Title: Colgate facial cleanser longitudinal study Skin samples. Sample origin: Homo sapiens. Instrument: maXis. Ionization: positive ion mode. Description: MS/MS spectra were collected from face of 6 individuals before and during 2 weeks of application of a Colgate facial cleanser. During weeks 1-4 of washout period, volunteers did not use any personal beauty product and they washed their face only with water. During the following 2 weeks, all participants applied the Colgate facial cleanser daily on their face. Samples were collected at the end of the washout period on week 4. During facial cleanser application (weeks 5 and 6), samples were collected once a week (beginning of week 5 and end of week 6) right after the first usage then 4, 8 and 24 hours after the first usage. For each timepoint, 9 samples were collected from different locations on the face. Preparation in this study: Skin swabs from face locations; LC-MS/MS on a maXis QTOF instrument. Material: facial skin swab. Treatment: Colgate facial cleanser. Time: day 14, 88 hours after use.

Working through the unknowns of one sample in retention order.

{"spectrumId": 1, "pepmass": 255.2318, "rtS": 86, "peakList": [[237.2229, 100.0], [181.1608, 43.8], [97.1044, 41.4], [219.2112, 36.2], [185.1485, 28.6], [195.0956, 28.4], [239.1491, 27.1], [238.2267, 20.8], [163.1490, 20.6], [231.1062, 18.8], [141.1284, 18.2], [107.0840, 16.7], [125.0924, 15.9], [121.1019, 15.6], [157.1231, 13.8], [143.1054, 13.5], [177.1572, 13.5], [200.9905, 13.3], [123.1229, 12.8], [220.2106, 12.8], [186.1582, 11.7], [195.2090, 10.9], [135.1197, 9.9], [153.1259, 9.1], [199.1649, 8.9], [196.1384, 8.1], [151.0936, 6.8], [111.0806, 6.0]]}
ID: A weak lead: FA 16:1, C16H30O2, [M+H]+. Much of the strong signal is not assigned to this ion.

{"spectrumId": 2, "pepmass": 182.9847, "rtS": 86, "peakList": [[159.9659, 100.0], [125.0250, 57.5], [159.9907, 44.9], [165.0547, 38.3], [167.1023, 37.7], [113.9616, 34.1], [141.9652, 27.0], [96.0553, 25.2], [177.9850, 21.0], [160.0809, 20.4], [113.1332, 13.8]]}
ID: Reads as inorganic or metal-containing ion. A better scan would help confirm this. (p = 0.78)

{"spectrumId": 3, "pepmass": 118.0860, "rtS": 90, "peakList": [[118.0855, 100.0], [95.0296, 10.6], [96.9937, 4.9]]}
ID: Ion formula probably C5H12NO2+. May be an in-source fragment.

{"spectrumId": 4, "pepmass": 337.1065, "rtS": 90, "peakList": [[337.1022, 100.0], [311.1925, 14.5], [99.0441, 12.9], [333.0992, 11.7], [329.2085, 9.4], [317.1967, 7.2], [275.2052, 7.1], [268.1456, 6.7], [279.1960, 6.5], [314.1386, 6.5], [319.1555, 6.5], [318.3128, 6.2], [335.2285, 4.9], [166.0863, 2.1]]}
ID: Ion formula probably C18H18NaO5+. Another ion of the same compound would help confirm this.

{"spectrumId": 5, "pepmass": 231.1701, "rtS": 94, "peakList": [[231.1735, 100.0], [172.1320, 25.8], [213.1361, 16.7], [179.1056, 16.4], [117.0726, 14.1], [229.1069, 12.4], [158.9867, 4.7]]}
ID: Formula candidates: C11H23N2O3+ 0.13. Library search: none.

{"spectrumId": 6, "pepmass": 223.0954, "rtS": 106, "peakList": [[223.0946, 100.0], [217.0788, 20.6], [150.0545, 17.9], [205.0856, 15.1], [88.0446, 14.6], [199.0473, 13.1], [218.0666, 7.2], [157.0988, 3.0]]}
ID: Ion formula probably C10H16NaO4+. A better scan would help confirm this.

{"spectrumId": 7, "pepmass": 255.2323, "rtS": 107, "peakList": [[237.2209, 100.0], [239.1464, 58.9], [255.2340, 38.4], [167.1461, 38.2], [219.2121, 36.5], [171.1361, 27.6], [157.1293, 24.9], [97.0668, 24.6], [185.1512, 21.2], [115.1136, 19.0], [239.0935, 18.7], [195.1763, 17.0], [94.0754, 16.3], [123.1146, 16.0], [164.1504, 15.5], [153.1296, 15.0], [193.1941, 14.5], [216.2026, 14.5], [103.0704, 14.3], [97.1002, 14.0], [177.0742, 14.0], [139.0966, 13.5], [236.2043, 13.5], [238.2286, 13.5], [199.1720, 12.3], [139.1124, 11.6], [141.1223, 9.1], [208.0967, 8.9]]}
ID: C16H31O2+; most likely C16H30O2 as [M+H]+. No structure assigned. Much of the strong signal is not assigned to this ion.

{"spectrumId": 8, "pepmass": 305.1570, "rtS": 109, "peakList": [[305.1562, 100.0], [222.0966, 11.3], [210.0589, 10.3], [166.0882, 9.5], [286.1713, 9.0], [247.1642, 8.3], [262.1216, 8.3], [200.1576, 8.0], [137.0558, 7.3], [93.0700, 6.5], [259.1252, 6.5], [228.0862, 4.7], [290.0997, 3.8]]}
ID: Ion formula probably C12H26NaO7+. Another ion of the same compound would help confirm this.
